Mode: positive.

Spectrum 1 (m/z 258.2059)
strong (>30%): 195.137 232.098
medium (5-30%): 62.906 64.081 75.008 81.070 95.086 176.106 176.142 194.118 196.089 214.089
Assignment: Tentative composition C14H28NO3+.
